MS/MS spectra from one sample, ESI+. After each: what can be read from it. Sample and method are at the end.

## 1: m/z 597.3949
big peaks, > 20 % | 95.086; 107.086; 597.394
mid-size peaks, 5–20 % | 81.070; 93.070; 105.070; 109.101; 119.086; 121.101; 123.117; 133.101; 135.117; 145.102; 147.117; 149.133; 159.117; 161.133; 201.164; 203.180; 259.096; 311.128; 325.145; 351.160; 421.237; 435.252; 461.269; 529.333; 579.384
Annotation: Best ion formula, uncertain: C40H53O4+. Estimated probability 0.78. It comes off at 803 s.
Assigned peaks: 597.394 C40H53O4+ precursor; 579.384 C40H51O3+ (loss of H2O); 529.333 C35H45O4+ (loss of C5H8); 461.269 C30H37O4+; 435.252 C28H35O4+; 421.237 C27H33O4+; 351.160 C22H23O4+; 325.145 C20H21O4+; 311.128 C19H19O4+; 259.096 C15H15O4+; 203.180 C15H23+; 201.164 C15H21+; 161.133 C12H17+; 159.117 C12H15+; 149.133 C11H17+; 147.117 C11H15+; 145.102 C11H13+; 135.117 C10H15+; 133.101 C10H13+; 123.117 C9H15+; 121.101 C9H13+; 119.086 C9H11+; 109.101 C8H13+; 107.086 C8H11+; 105.070 C8H9+; 95.086 C7H11+; 93.070 C7H9+; 81.070 C6H9+

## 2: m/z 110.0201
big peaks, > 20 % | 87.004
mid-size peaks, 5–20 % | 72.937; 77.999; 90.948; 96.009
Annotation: Probably not a sample metabolite as such: magnesium adduct ion, MgC2H4N3O+. Estimated probability 0.92. It comes off at 803 s.

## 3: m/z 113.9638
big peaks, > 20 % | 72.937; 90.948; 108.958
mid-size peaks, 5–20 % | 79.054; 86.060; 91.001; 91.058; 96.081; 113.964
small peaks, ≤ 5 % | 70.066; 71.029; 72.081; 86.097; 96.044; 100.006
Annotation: Probably not a sample metabolite as such: iron adduct ion, FeC2H4NO+. Estimated probability 0.97. It comes off at 804 s.

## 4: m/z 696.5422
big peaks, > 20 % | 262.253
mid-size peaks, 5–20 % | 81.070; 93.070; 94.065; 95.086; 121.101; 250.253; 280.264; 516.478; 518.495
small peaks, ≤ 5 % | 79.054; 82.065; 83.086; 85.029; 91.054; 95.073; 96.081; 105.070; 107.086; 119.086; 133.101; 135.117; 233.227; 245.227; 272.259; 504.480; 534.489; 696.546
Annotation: A weak lead: HexCer 34:3;O2, C40H73NO8, [M+H]+. Estimated probability 0.56. It comes off at 804 s.
Assigned peaks: 696.546 C40H74NO8+ precursor; 534.489 C34H64NO3+; 518.495 C34H64NO2+; 516.478 C34H62NO2+; 280.264 C18H34NO+; 262.253 C18H32N+; 250.253 C17H32N+; 245.227 C18H29+; 121.101 C9H13+; 107.086 C8H11+; 96.081 C6H10N+; 95.086 C7H11+; 94.065 C6H8N+; 93.070 C7H9+; 81.070 C6H9+; 79.054 C6H7+

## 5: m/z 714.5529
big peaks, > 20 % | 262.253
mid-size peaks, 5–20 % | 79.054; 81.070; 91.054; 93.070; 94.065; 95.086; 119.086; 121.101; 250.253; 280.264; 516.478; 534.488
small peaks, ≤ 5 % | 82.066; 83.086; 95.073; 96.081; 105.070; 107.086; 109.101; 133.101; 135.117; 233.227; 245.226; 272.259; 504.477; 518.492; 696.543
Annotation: A weak lead: HexCer 34:2;O3, C40H75NO9, [M+H]+. Estimated probability 0.62. It comes off at 806 s.
Assigned peaks: 534.488 C34H64NO3+; 516.478 C34H62NO2+; 280.264 C18H34NO+; 272.259 C16H34NO2+; 262.253 C18H32N+; 250.253 C17H32N+; 245.226 C18H29+; 133.101 C10H13+; 121.101 C9H13+; 119.086 C9H11+; 109.101 C8H13+; 105.070 C8H9+; 96.081 C6H10N+; 95.086 C7H11+; 94.065 C6H8N+; 93.070 C7H9+; 91.054 C7H7+; 81.070 C6H9+; 79.054 C6H7+

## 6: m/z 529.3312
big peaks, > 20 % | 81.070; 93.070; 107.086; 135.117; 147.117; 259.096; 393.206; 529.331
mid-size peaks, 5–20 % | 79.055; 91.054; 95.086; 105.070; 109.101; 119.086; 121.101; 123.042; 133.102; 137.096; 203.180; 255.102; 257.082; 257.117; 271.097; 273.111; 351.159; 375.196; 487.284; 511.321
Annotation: Neutral losses: H2O to 511.321, C3H6 to 487.284. Ranked ion formulas (unconfirmed): C35H45O4+ (score 0.88, explains 96%). Under C35H45O4+: peaks explained: 511.321 C35H43O3+, 487.284 C32H39O4+, 393.206 C25H29O4+, 375.196 C25H27O3+, 351.159 C22H23O4+, 271.097 C16H15O4+, 259.096 C15H15O4+, 257.117 C16H17O3+, 257.082 C15H13O4+, 255.102 C16H15O3+, 203.180 C15H23+, 147.117 C11H15+, 137.096 C9H13O+, 135.117 C10H15+, 133.102 C10H13+, 121.101 C9H13+, 119.086 C9H11+, 109.101 C8H13+, 107.086 C8H11+, 105.070 C8H9+, 95.086 C7H11+, 93.070 C7H9+, 91.054 C7H7+, 81.070 C6H9+, 79.055 C6H7+. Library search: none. It comes off at 808 s.

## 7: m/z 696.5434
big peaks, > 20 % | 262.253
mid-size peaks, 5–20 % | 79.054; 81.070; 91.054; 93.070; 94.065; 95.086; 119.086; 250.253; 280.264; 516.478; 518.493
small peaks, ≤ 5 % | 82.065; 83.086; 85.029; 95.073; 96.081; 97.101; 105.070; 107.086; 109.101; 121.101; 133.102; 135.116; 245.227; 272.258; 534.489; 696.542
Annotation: A weak lead: HexCer 34:3;O2, C40H73NO8, [M+H]+. Estimated probability 0.56. It comes off at 810 s.
Assigned peaks: 696.542 C40H74NO8+ precursor; 518.493 C34H64NO2+; 516.478 C34H62NO2+; 280.264 C18H34NO+; 272.258 C16H34NO2+; 262.253 C18H32N+; 250.253 C17H32N+; 245.227 C18H29+; 121.101 C9H13+; 119.086 C9H11+; 107.086 C8H11+; 95.086 C7H11+; 94.065 C6H8N+; 93.070 C7H9+; 91.054 C7H7+; 81.070 C6H9+; 79.054 C6H7+

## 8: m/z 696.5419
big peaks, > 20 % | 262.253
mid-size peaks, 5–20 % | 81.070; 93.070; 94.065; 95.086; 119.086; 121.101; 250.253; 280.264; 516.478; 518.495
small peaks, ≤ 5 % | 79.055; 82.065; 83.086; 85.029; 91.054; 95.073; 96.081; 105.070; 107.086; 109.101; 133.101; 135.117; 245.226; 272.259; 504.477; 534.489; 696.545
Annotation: A weak lead: HexCer 34:3;O2, C40H73NO8, [M+H]+. Estimated probability 0.56. It comes off at 811 s.
Assigned peaks: 696.545 C40H74NO8+ precursor; 534.489 C34H64NO3+; 518.495 C34H64NO2+; 516.478 C34H62NO2+; 280.264 C18H34NO+; 262.253 C18H32N+; 250.253 C17H32N+; 245.226 C18H29+; 121.101 C9H13+; 119.086 C9H11+; 96.081 C6H10N+; 95.086 C7H11+; 94.065 C6H8N+; 93.070 C7H9+; 91.054 C7H7+; 82.065 C5H8N+; 81.070 C6H9+; 79.055 C6H7+

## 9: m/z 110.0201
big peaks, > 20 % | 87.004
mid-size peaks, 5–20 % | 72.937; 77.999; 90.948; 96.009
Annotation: Probably not a sample metabolite as such: magnesium adduct ion, MgC2H4N3O+. Estimated probability 0.92. It comes off at 812 s.

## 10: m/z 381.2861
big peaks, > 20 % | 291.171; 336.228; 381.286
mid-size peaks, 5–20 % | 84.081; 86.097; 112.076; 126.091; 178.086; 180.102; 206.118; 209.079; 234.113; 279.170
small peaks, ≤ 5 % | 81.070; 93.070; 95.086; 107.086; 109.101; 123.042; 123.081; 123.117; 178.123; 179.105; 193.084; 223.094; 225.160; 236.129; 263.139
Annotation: Neutral losses: C2H7N to 336.228. By mass alone: 126.091 C7H12NO+, 123.117 C9H15+, 123.081 C8H11O+, 112.076 C6H10NO+, 109.101 C8H13+, 107.086 C8H11+, 95.086 C7H11+, 93.070 C7H9+, 86.097 C5H12N+, 84.081 C5H10N+, 81.070 C6H9+. Ranked ion formulas (unconfirmed): C20H37N4O3+ (score 0.19, explains 84%). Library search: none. It comes off at 813 s.

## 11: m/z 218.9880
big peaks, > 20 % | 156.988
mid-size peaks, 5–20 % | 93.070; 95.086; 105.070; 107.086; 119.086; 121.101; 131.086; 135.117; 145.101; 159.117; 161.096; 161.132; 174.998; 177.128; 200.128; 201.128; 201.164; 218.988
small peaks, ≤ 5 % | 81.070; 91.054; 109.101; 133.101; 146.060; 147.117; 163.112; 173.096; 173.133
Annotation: Formula: undetermined. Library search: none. It comes off at 813 s.

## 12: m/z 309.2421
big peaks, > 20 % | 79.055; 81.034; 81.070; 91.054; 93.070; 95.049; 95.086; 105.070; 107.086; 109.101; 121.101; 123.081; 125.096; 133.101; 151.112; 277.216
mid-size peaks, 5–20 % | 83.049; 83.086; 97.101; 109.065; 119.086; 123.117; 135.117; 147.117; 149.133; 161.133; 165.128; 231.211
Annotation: A weak lead: FA 18:3;O methyl ester, C19H32O3, [M+H]+. Estimated probability 0.61. It comes off at 817 s.
Assigned peaks: 277.216 C18H29O2+ (loss of CH4O); 231.211 C17H27+ (loss of C2H6O3); 165.128 C11H17O+; 161.133 C12H17+; 151.112 C10H15O+; 149.133 C11H17+; 147.117 C11H15+; 135.117 C10H15+; 133.101 C10H13+; 125.096 C8H13O+; 123.117 C9H15+; 123.081 C8H11O+; 121.101 C9H13+; 119.086 C9H11+; 109.101 C8H13+; 109.065 C7H9O+; 107.086 C8H11+; 105.070 C8H9+; 97.101 C7H13+; 95.086 C7H11+; 95.049 C6H7O+; 93.070 C7H9+; 91.054 C7H7+; 83.086 C6H11+; 83.049 C5H7O+; 81.070 C6H9+; 81.034 C5H5O+; 79.055 C6H7+

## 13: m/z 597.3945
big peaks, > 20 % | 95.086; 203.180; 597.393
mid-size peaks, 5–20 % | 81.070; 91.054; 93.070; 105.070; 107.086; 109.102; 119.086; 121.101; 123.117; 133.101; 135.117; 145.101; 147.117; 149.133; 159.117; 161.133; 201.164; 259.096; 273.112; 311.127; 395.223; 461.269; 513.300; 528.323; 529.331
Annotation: Best ion formula, uncertain: C40H53O4+. Estimated probability 0.78. It comes off at 821 s.
Assigned peaks: 597.393 C40H53O4+ precursor; 529.331 C35H45O4+ (loss of C5H8); 528.323 C35H44O4+•; 513.300 C34H41O4+ (loss of C6H12); 461.269 C30H37O4+; 395.223 C25H31O4+; 311.127 C19H19O4+; 273.112 C16H17O4+; 259.096 C15H15O4+; 203.180 C15H23+; 201.164 C15H21+; 161.133 C12H17+; 159.117 C12H15+; 149.133 C11H17+; 147.117 C11H15+; 145.101 C11H13+; 135.117 C10H15+; 133.101 C10H13+; 123.117 C9H15+; 121.101 C9H13+; 119.086 C9H11+; 109.102 C8H13+; 107.086 C8H11+; 105.070 C8H9+; 95.086 C7H11+; 93.070 C7H9+; 91.054 C7H7+; 81.070 C6H9+

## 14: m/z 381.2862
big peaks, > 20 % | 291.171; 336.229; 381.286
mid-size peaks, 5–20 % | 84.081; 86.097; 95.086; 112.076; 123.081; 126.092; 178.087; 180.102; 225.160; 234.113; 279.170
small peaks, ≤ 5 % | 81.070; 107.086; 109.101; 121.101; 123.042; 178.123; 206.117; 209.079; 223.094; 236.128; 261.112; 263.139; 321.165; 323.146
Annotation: Best ion formula, uncertain: C20H37N4O3+. A better scan would help confirm this. Estimated probability 0.71. It comes off at 822 s.
Assigned peaks: 381.286 C20H37N4O3+ precursor; 336.229 C18H30N3O3+ (loss of C2H7N); 279.170 C15H23N2O3+; 236.128 C13H18NO3+; 225.160 C12H21N2O2+; 209.079 C9H11N3O3+•; 206.117 C12H16NO2+; 180.102 C10H14NO2+; 178.123 C11H16NO+; 178.087 C10H12NO2+; 126.092 C7H12NO+; 123.081 C8H11O+; 121.101 C9H13+; 112.076 C6H10NO+; 109.101 C8H13+; 107.086 C8H11+; 95.086 C7H11+; 86.097 C5H12N+; 84.081 C5H10N+; 81.070 C6H9+
Chance of each structure for C20H36N4O3 [M+H]+: 0.25 CCCCN1C(=O)C(CC(=O)NCCCN(C)C)CC(C(=O)N(C)C)=C1C; 0.75 none of these

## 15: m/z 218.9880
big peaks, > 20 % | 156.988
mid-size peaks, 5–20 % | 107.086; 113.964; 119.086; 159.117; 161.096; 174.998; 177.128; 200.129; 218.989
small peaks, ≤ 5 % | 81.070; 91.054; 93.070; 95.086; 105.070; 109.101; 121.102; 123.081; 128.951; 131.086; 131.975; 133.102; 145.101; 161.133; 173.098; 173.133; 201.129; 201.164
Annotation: Formula: undetermined. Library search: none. It comes off at 822 s.

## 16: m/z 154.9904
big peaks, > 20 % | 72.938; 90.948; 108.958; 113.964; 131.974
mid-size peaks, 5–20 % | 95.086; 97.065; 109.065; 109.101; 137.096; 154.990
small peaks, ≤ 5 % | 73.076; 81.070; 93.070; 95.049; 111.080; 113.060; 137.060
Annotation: Reads as inorganic or metal-containing ion. Estimated probability 0.80. It comes off at 825 s.

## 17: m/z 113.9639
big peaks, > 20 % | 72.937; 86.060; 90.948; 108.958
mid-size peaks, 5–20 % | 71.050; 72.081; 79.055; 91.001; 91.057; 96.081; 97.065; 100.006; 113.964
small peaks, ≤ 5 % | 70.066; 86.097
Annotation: Probably not a sample metabolite as such: iron adduct ion, FeC2H4NO+. Estimated probability 0.97. It comes off at 828 s.

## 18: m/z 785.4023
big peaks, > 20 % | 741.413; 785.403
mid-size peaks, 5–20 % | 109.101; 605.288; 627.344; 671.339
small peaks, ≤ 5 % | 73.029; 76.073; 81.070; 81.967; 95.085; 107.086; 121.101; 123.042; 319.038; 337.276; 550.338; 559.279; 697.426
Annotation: Neutral losses: CO2 to 741.413. By mass alone: 109.101 C8H13+, 81.070 C6H9+. Formula: undetermined. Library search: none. It comes off at 830 s.

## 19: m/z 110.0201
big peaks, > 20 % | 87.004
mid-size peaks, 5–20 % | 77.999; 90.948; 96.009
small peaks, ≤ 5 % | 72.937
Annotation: Probably not a sample metabolite as such: magnesium adduct ion, MgC2H4N3O+. Estimated probability 0.92. It comes off at 831 s.

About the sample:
Organism listed for the study: Solanum lycopersicum
Acquired on: Q Exactive
Method: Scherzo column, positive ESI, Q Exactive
Extract: methanol-water (1:1)
Project: Tomato Endophyte Positive Mode
